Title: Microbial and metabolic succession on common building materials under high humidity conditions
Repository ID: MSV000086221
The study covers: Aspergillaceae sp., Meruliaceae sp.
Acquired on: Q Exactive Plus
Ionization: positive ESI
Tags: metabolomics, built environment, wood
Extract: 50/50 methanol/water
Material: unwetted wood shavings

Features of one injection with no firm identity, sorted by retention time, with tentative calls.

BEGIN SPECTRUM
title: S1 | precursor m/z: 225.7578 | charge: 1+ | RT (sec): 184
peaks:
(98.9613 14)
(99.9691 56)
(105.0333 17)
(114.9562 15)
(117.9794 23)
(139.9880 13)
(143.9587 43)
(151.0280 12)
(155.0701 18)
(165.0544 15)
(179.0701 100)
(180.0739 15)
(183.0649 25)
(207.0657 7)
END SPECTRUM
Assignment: No confident match or formula.

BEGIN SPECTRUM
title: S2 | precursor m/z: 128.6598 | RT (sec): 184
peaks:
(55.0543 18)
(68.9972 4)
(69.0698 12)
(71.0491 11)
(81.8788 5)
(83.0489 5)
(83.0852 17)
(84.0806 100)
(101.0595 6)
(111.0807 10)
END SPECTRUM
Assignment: Unassigned.

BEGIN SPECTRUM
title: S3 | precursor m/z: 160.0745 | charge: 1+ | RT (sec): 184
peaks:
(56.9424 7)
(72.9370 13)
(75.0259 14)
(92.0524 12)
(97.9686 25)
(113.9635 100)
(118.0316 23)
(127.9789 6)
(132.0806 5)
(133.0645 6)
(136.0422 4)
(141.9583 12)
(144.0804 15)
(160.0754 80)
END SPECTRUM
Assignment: Tentative composition C10H10NO+. May be an in-source fragment. Some main peaks are unassigned, so the spectrum may be mixed.

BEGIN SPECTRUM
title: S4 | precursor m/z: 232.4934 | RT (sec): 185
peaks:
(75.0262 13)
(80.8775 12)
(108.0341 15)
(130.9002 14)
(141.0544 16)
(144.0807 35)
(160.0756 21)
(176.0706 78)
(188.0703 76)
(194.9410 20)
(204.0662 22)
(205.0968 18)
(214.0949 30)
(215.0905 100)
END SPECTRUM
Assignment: Unknown.

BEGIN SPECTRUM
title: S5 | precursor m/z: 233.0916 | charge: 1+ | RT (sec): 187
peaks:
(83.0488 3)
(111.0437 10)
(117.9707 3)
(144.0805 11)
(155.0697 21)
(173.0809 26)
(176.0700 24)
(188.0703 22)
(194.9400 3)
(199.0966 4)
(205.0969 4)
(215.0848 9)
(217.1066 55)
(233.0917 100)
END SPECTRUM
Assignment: Ion formula C12H13N2O3+; adduct and structure open. This ion alone may not settle the call.

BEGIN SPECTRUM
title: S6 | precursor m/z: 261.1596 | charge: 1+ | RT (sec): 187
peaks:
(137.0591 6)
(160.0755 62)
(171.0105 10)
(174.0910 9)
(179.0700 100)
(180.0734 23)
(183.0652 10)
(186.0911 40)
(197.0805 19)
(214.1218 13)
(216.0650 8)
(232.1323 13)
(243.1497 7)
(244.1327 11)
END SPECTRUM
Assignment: Likely formula C15H20N2O2 ([M+H]+, ion C15H21N2O2+). Some main peaks are unassigned, so the spectrum may be mixed.

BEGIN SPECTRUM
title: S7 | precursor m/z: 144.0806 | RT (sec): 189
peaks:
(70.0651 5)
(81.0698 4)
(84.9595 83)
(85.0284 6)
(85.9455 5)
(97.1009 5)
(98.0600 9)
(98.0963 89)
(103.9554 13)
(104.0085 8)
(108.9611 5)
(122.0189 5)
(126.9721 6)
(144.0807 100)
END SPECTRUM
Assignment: Tentative composition C10H10N+.

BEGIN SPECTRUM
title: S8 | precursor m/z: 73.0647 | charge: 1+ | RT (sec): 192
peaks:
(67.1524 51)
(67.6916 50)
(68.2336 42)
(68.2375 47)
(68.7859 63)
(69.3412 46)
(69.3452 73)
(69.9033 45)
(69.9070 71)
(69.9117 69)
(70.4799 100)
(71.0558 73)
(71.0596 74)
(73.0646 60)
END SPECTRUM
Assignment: Tentative composition C4H9O+. May be an in-source fragment.
